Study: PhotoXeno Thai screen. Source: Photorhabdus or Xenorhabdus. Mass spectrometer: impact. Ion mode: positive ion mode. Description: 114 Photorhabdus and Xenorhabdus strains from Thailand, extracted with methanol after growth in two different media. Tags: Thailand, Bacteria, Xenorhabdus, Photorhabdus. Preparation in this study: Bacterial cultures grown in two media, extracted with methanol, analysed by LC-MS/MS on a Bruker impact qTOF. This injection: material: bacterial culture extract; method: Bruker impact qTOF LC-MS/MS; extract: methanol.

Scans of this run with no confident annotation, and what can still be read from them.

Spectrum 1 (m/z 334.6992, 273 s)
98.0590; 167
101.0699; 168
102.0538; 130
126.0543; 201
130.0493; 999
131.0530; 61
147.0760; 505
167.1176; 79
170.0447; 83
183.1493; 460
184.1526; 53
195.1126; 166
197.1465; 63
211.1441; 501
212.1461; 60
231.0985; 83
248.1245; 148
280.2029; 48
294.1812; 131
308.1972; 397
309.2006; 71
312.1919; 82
Small ions: 102.0538 C4H8NO2+, 101.0699 C4H9N2O+.

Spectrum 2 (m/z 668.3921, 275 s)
98.0589; 97 = C5H8NO+
126.0542; 128 = C6H8NO2+
147.0759; 78 = C5H11N2O3+
183.1491; 432 = C10H19N2O+
184.1524; 48
195.1129; 67 = C10H15N2O2+
211.1441; 547 = C11H19N2O2+
212.1471; 62
248.1242; 227
308.1969; 245
312.1918; 84
393.2858; 43
409.2446; 93
421.2807; 101
440.2496; 52 = C20H34N5O6+
458.2608; 248
459.2637; 51
522.3288; 78 = C26H44N5O6+
555.3132; 955
556.3163; 247
557.3187; 46
668.3965; 999 = precursor
[M+H]+ of C31H53N7O9; a weak lead is CCC(C)C(N)C(=O)N1CCCC1C(=O)N1CCCC1C(=O)NC(CC(C)C)C(=O)NC(C(=O)NC(CCC(N)=O)C(=O)O)C(C)O or something close to it. Likely class: Polypeptides. Confidence 0.52.
Chance of each structure for C31H53N7O9 [M+H]+: CCC(C)C(N)C(=O)N1CCCC1C(=O)N1CCCC1C(=O)NC(CC(C)C)C(=O)NC(C(=O)NC(CCC(N)=O)C(=O)O)C(C)O: 0.37; CCC(C)C(N)C(=O)N1CCCC1C(=O)N1CCCC1C(=O)NC(C(=O)NC(C(=O)NC(CCC(N)=O)C(=O)O)C(C)O)C(C)CC (in silico): 0.03; none of these: 0.60

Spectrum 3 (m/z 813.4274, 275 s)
183.1492; 317 = C10H19N2O+
187.0710; 111
199.1075; 77 = C9H15N2O3+
211.1440; 371 = C11H19N2O2+
217.1182; 579
218.1219; 66
268.1657; 62
286.1395; 118
294.1812; 183
312.1917; 932
313.1954; 156
318.1661; 440
383.1922; 126
387.1874; 66
496.2777; 104
498.2570; 86
528.3028; 999
529.3052; 251
579.3126; 63
597.3237; 597
598.3271; 185
813.4320; 498 = precursor
Ion C36H61N8O13+, likely [M+H]+ of C36H60N8O13; structure open. Confidence 0.81.

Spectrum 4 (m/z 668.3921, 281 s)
98.0588; 97 = C5H8NO+
126.0543; 143 = C6H8NO2+
147.0759; 81 = C5H11N2O3+
183.1491; 465 = C10H19N2O+
184.1524; 51
195.1132; 81 = C10H15N2O2+
211.1440; 632 = C11H19N2O2+
212.1470; 66
248.1241; 259
308.1969; 274
312.1916; 102
393.2862; 47
409.2448; 101
421.2808; 114
440.2499; 61 = C20H34N5O6+
458.2605; 253
459.2623; 62
522.3279; 89 = C26H44N5O6+
555.3130; 999
556.3148; 276
557.3179; 49
668.3964; 996 = precursor
[M+H]+ of C31H53N7O9; a weak lead is CCC(C)C(N)C(=O)N1CCCC1C(=O)N1CCCC1C(=O)NC(CC(C)C)C(=O)NC(C(=O)NC(CCC(N)=O)C(=O)O)C(C)O or something close to it. Likely class: Polypeptides. Confidence 0.52.
Chance of each structure for C31H53N7O9 [M+H]+: CCC(C)C(N)C(=O)N1CCCC1C(=O)N1CCCC1C(=O)NC(CC(C)C)C(=O)NC(C(=O)NC(CCC(N)=O)C(=O)O)C(C)O: 0.37; CCC(C)C(N)C(=O)N1CCCC1C(=O)N1CCCC1C(=O)NC(C(=O)NC(C(=O)NC(CCC(N)=O)C(=O)O)C(C)O)C(C)CC (in silico): 0.03; none of these: 0.60

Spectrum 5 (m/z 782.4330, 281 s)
126.0546; 23
147.0760; 27
167.1175; 18
183.1489; 23
195.1127; 34
200.1387; 112 = C9H18N3O2+
211.1441; 35
228.1340; 80 = C10H18N3O3+
248.1240; 79
308.1967; 114
309.1996; 19
312.1916; 25
325.1872; 41
391.2334; 19
409.2444; 65
458.2608; 72
537.3023; 26
555.3129; 999
556.3161; 269
557.3189; 45
636.3698; 23
782.4368; 132 = precursor
[M+H]+ of C35H59N9O11; a weak lead is CCC(C)C(NC(=O)C(N)CC(N)=O)C(=O)N1CCCC1C(=O)N1CCCC1C(=O)NC(CC(C)C)C(=O)NC(C(=O)NC(CCC(N)=O)C(=O)O)C(C)O or something close to it. Likely class: Polypeptides. Confidence 0.52.
Chance of each structure for C35H59N9O11 [M+H]+: CCC(C)C(NC(=O)C(N)CC(N)=O)C(=O)N1CCCC1C(=O)N1CCCC1C(=O)NC(CC(C)C)C(=O)NC(C(=O)NC(CCC(N)=O)C(=O)O)C(C)O: 0.26; none of these: 0.74

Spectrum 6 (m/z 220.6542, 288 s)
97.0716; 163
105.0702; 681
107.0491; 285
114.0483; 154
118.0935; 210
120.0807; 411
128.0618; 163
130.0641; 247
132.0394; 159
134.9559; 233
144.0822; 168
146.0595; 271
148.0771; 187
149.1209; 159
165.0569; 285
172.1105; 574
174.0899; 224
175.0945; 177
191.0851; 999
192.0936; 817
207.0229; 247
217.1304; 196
No confident match or formula.

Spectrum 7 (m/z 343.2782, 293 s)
110.0697; 682 = C5H8N3+
112.0854; 170 = C5H10N3+
114.0898; 174 = C6H12NO+
114.1007; 165 = C5H12N3+
116.0693; 823 = C5H10NO2+
120.0795; 342
129.1026; 370 = C6H13N2O+
136.0748; 130 = C8H10NO+
162.1035; 300
171.1499; 132 = C9H19N2O+
183.1485; 333 = C10H19N2O+
185.1631; 286 = C10H21N2O+
204.1244; 267
209.0929; 199
211.1428; 162 = C11H19N2O2+
213.1707; 162 = C10H21N4O+
221.1509; 381
229.1517; 134
230.1960; 283 = C10H24N5O+
334.2368; 190
335.2370; 134
343.2823; 999 = precursor
Best ion formula, uncertain: C16H35N6O2+. This scan alone may not settle the call. Confidence 0.79.

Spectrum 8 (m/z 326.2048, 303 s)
98.0586; 322 = C5H8NO+
102.0532; 167 = C4H8NO2+
110.0711; 174 = C5H8N3+
114.0918; 241 = C6H12NO+
116.0696; 630 = C5H10NO2+
120.0644; 341 = C4H10NO3+
120.0795; 321
126.0538; 230 = C6H8NO2+
138.0552; 137 = C7H8NO2+
141.1024; 164 = C7H13N2O+
155.0802; 186 = C7H11N2O2+
155.1176; 226 = C8H15N2O+
165.1005; 159 = C9H13N2O+
169.1344; 184 = C9H17N2O+
171.1495; 144 = C9H19N2O+
185.1634; 147 = C10H21N2O+
195.1121; 252 = C10H15N2O2+
200.1393; 448 = C9H18N3O2+
201.1254; 216 = C14H17O+
215.1396; 130
229.1552; 999 = C11H21N2O3+ (loss of C5H7NO)
326.2055; 229 = precursor
Ion C16H28N3O4+, likely [M+H]+ of C16H27N3O4; structure open. Confidence 0.79.

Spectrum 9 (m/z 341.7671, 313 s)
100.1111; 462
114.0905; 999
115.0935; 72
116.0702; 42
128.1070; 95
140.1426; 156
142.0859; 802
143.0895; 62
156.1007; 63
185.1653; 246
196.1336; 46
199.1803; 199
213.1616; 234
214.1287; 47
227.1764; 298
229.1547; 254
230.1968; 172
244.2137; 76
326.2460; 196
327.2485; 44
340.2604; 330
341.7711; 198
Small ions: 140.1426 C9H18N+, 100.1111 C6H14N+.

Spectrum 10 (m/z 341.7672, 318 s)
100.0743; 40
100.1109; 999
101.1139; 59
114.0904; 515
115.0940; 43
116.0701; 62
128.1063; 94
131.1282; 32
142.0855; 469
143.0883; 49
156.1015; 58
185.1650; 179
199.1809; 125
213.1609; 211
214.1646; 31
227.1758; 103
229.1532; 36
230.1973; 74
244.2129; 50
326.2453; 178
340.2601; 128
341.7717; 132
Small ions: 116.0701 C5H10NO2+, 100.1109 C6H14N+.

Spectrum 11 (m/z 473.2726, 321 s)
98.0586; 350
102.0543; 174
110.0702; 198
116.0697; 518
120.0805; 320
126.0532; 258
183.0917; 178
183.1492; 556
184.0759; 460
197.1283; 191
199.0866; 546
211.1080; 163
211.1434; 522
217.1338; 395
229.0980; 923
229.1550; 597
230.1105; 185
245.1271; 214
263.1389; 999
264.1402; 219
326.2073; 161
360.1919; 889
Small ions: 116.0697 C5H10NO2+, 102.0543 C4H8NO2+.

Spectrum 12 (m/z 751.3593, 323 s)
136.0750; 246 = C8H10NO+
166.0863; 252 = C9H12NO2+
169.1334; 213 = C9H17N2O+
181.0963; 77 = C9H13N2O2+
197.1286; 290 = C10H17N2O2+
209.0922; 133 = C10H13N2O3+
229.1547; 128
233.1282; 338 = C13H17N2O2+
261.1238; 481
263.1389; 699
264.1411; 90
326.1706; 439
327.1740; 65
360.1916; 200
374.1720; 84
392.1819; 120
440.2508; 73
461.2407; 112
489.2343; 738
490.2370; 169
588.3036; 64
751.3632; 999 = precursor
Likely CC(C)C(NC(=O)C1CCCN1C(=O)C(N)Cc1ccc(O)cc1)C(=O)NC(CCC(=O)O)C(=O)N1CCCC1C(=O)NC(Cc1ccccc1)C(=O)O or a close isomer (C38H50N6O10, [M+H]+). Likely class: Carboxylic acids and derivatives. Confidence 0.78.
Chance of each structure for C38H50N6O10 [M+H]+: CC(C)C(NC(=O)C1CCCN1C(=O)C(N)Cc1ccc(O)cc1)C(=O)NC(CCC(=O)O)C(=O)N1CCCC1C(=O)NC(Cc1ccccc1)C(=O)O: 0.78; none of these: 0.22

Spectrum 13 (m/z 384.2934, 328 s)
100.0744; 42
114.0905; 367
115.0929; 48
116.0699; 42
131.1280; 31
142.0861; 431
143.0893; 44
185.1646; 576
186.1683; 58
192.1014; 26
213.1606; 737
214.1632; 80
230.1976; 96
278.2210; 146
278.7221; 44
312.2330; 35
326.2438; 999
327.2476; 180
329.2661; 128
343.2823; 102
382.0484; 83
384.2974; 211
No confident match or formula.

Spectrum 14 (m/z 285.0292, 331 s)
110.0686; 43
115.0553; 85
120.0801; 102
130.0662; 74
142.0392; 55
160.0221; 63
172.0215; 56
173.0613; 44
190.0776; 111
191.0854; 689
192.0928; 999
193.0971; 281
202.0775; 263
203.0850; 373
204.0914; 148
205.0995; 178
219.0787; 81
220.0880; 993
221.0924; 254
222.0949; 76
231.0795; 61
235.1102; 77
Probably not a sample metabolite as such: calcium adduct ion, CaC10H14N2O3Cl+. Confidence 0.60.

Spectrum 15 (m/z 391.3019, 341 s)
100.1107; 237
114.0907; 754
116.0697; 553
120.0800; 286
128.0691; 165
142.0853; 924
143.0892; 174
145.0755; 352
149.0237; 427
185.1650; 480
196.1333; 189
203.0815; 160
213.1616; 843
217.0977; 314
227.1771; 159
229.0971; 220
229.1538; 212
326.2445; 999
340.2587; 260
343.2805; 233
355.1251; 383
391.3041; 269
Small ions: 116.0697 C5H10NO2+, 100.1107 C6H14N+.
